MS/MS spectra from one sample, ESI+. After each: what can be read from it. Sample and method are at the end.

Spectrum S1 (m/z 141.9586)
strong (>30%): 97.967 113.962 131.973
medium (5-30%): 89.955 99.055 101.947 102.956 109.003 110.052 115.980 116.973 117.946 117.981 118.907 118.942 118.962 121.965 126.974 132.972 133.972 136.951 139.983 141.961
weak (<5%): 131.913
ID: Reads as inorganic or metal-containing ion. Elutes at 650 s.

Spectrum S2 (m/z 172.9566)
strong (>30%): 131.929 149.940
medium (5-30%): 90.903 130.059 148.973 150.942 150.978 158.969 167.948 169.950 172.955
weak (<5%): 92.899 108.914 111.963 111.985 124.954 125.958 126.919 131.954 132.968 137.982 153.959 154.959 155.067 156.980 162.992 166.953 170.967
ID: Reads as inorganic or metal-containing ion. Elutes at 651 s.

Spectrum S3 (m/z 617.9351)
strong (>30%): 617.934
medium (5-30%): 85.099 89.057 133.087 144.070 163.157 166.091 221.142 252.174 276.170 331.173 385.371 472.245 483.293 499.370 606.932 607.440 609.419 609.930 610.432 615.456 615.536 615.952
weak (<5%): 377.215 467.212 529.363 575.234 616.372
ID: No formula scored well. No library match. Elutes at 652 s.

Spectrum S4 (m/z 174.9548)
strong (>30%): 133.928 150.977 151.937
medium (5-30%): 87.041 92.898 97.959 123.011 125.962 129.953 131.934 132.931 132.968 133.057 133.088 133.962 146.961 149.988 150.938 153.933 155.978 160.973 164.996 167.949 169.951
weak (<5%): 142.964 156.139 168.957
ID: Reads as inorganic or metal-containing ion. This scan alone may not settle the call. Elutes at 656 s.

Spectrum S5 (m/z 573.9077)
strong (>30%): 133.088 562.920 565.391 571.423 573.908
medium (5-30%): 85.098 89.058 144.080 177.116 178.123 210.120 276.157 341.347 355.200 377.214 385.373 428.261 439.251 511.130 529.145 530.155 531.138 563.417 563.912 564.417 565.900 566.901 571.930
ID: No formula scored well. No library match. Elutes at 658 s.

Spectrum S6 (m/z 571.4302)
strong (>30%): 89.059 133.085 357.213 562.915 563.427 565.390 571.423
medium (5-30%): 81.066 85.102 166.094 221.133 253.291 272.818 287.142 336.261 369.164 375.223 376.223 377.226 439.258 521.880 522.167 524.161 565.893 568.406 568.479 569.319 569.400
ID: No formula scored well. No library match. Elutes at 658 s.

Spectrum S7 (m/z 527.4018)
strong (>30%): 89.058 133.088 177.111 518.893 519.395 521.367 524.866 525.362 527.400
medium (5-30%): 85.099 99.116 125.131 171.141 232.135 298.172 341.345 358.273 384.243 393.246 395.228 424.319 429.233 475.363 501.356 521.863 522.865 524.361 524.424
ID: No formula scored well. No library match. Elutes at 662 s.

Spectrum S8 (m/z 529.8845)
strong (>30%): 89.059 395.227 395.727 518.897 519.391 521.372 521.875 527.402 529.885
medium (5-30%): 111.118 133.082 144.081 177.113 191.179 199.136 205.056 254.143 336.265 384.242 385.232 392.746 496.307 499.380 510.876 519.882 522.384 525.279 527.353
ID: No formula scored well. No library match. Elutes at 664 s.

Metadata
Mass spectrometer: maXis
Run type: blank
Title: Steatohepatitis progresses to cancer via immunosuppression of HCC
